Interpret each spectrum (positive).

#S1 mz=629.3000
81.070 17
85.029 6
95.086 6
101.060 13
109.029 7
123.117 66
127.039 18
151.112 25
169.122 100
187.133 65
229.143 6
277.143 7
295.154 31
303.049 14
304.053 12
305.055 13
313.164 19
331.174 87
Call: Ion formula probably C27H49O16+. Confidence 0.60. tR 245 s.
Annotated peaks: 81.070 C6H9+ | 85.029 C4H5O2+ | 95.086 C7H11+ | 101.060 C5H9O2+ | 109.029 C6H5O2+ | 123.117 C9H15+ | 127.039 C6H7O3+ | 151.112 C10H15O+ | 169.122 C10H17O2+ | 187.133 C10H19O3+ | 229.143 C12H21O4+ | 277.143 C16H21O4+ | 295.154 C16H23O5+ | 303.049 C15H11O7+ | 313.164 C16H25O6+ | 331.174 C16H27O7+

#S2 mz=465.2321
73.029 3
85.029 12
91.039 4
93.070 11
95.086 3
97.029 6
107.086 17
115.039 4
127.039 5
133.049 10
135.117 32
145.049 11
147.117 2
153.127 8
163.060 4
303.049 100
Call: Ion formula probably C21H37O11+. Much of the strong signal is not assigned to this ion. tR 251 s.

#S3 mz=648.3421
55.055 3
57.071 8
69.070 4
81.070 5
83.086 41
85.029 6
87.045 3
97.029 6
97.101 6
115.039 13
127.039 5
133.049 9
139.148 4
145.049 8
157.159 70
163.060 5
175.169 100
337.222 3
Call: Formula candidates: C27H54NO16+ (score 0.60, explains 93%). Top candidate: [M+NH4]+ of C27H50O16. Under C27H54NO16+: assigned ions: 175.169 C10H23O2+, 163.060 C6H11O5+, 157.159 C10H21O+, 145.049 C6H9O4+, 133.049 C5H9O4+, 127.039 C6H7O3+, 115.039 C5H7O3+, 97.101 C7H13+, 97.029 C5H5O2+, 85.029 C4H5O2+, 83.086 C6H11+, 81.070 C6H9+, 57.071 C4H9+. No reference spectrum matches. tR 253 s.

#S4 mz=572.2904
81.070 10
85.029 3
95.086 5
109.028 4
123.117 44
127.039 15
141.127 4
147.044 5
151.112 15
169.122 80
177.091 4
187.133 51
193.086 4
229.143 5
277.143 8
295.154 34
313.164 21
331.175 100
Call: Ion formula probably C24H46NO14+. Another ion of the same compound would help confirm this. Confidence 0.77. tR 256 s.
Annotated peaks: 81.070 C6H9+ | 95.086 C7H11+ | 109.028 C6H5O2+ | 123.117 C9H15+ | 127.039 C6H7O3+ | 147.044 C9H7O2+ | 151.112 C10H15O+ | 169.122 C10H17O2+ | 177.091 C11H13O2+ | 187.133 C10H19O3+ | 193.086 C11H13O3+ | 229.143 C12H21O4+ | 277.143 C16H21O4+ | 295.154 C16H23O5+ | 313.164 C16H25O6+ | 331.175 C16H27O7+

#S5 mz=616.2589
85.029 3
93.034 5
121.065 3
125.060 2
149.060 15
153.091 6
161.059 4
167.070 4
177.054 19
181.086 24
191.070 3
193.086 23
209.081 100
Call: [M+NH4]+ of C28H38O14; a weak lead is COc1cc(C=CCO)cc(OC)c1OC(CO)C(O)c1cc(OC)c(OC2OC(CO)C(O)C(O)C2O)c(OC)c1 or something close to it. Class: Lignan glycosides. Confidence 0.52. tR 257 s.
Candidates for C28H38O14 [M+NH4]+, with the chance of each: COc1cc(C=CCO)cc(OC)c1OC(CO)C(O)c1cc(OC)c(OC2OC(CO)C(O)C(O)C2O)c(OC)c1 0.11 | COc1cc(C(O)C(COC2OC(CO)C(O)C(O)C2O)Oc2c(OC)cc(C=CCO)cc2OC)cc(OC)c1O 0.09 | COc1cc(C(O)C(CO)Oc2c(OC)cc(C=CCOC3OC(CO)C(O)C(O)C3O)cc2OC)cc(OC)c1O 0.04 | COc1cc(C(O)C(COC2C(O)OC(CO)C(O)C2O)Oc2c(OC)cc(C=CCO)cc2OC)cc(OC)c1O 0.03 | other 0.73
Annotated peaks: 93.034 C6H5O+ | 149.060 C9H9O2+ | 153.091 C9H13O2+ | 167.070 C9H11O3+ | 177.054 C10H9O3+ | 181.086 C10H13O3+ | 193.086 C11H13O3+ | 209.081 C11H13O4+

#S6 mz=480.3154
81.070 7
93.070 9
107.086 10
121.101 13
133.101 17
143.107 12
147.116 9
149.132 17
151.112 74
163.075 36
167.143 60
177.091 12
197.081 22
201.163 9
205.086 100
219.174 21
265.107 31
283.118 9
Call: Ion C23H46NO9+, likely [M+NH4]+ of C23H42O9; structure open. This scan alone may not settle the call. Confidence 0.79. tR 262 s.
Annotated peaks: 81.070 C6H9+ | 93.070 C7H9+ | 107.086 C8H11+ | 121.101 C9H13+ | 133.101 C10H13+ | 143.107 C8H15O2+ | 147.116 C11H15+ | 149.132 C11H17+ | 151.112 C10H15O+ | 163.075 C10H11O2+ | 167.143 C11H19O+ | 177.091 C11H13O2+ | 197.081 C10H13O4+ | 201.163 C15H21+ | 205.086 C12H13O3+ | 219.174 C15H23O+

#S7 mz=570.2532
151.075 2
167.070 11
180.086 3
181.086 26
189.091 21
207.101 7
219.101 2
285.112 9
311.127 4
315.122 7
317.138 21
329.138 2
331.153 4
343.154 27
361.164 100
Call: [M+NH4]+ of C27H36O12; a weak lead is COc1cc(C2Oc3c(OC)cc(CCCO)cc3C2COC2OC(CO)C(O)C(O)C2O)cc(OC)c1O or something close to it. Class: 2-arylbenzofuran flavonoids. Confidence 0.52. tR 266 s.
Annotated peaks: 167.070 C9H11O3+ | 181.086 C10H13O3+ | 189.091 C12H13O2+ | 207.101 C12H15O3+ | 285.112 C17H17O4+ | 315.122 C18H19O5+ | 317.138 C18H21O5+ | 331.153 C19H23O5+ | 343.154 C20H23O5+ | 361.164 C20H25O6+

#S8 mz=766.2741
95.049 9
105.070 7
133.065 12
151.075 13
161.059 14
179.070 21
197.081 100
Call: Ion formula probably C32H48NO20+. Confidence 0.64. tR 268 s.
Annotated peaks: 95.049 C6H7O+ | 105.070 C8H9+ | 133.065 C9H9O+ | 151.075 C9H11O2+ | 197.081 C10H13O4+

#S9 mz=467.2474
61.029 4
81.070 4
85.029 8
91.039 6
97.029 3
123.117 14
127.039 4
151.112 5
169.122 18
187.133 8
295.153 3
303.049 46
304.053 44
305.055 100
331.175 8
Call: Ion C21H39O11+, likely [M+H]+ of C21H38O11; structure open. Much of the strong signal is not assigned to this ion. tR 272 s.

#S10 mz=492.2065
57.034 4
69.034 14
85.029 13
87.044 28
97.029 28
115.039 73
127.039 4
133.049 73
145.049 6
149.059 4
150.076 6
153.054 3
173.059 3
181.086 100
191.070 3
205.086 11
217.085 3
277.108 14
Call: [M+NH4]+ of C21H30O12; a weak lead is C=CCc1cc(OC)c(O)c(OC2OC(COC3OCC(O)(CO)C3O)C(O)C(O)C2O)c1 or something close to it. Class: Organooxygen compounds. Confidence 0.52. tR 272 s.
Annotated peaks: 69.034 C4H5O+ | 85.029 C4H5O2+ | 87.044 C4H7O2+ | 97.029 C5H5O2+ | 115.039 C5H7O3+ | 127.039 C6H7O3+ | 133.049 C5H9O4+ | 145.049 C6H9O4+ | 149.059 C9H9O2+ | 150.076 C5H12NO4+ | 181.086 C10H13O3+ | 205.086 C12H13O3+

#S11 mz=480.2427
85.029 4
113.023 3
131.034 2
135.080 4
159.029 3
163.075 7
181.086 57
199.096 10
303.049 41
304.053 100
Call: Ion formula probably C21H38NO11+. Much of the strong signal is not assigned to this ion. tR 274 s.

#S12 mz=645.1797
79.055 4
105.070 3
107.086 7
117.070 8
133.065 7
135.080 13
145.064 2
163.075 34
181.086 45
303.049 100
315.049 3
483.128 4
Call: Low-mass fragments fit 135.080 C9H11O+, 117.070 C9H9+, 107.086 C8H11+. Formula: undetermined. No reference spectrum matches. tR 274 s.

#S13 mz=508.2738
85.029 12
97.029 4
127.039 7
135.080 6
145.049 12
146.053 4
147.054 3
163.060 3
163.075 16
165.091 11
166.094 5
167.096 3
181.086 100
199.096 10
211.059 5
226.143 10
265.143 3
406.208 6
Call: Low-mass fragments fit 135.080 C9H11O+, 127.039 C6H7O3+, 85.029 C4H5O2+. Formula: undetermined. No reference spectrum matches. tR 274 s.

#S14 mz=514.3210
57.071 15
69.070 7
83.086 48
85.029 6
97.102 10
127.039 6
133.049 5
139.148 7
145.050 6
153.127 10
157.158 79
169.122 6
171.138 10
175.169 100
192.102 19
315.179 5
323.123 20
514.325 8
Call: Formula candidates: C23H48NO11+ (score 0.57, explains 75%). Top candidate: [M+NH4]+ of C23H44O11. Under C23H48NO11+: peaks explained: 192.102 C11H14NO2+, 175.169 C10H23O2+, 171.138 C10H19O2+, 169.122 C10H17O2+, 157.158 C10H21O+, 153.127 C10H17O+, 145.050 C6H9O4+, 139.148 C10H19+, 133.049 C5H9O4+, 127.039 C6H7O3+, 97.102 C7H13+, 85.029 C4H5O2+, 83.086 C6H11+, 69.070 C5H9+, 57.071 C4H9+. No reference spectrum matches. tR 276 s.

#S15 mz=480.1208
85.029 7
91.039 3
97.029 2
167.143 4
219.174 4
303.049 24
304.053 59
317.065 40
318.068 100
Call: Mass differences fit C6H10O5 to 318.068. Low-mass fragments fit 85.029 C4H5O2+. Formula: undetermined. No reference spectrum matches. tR 276 s.

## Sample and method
Organism: Viburnum dentatum
Mass spectrometer: Orbitrap Fusion
Study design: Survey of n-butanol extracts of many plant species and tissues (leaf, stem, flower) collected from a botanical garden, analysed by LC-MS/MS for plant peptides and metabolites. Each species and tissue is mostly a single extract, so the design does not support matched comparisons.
Material: leaf
Setting: botanical garden, adult live plants
Data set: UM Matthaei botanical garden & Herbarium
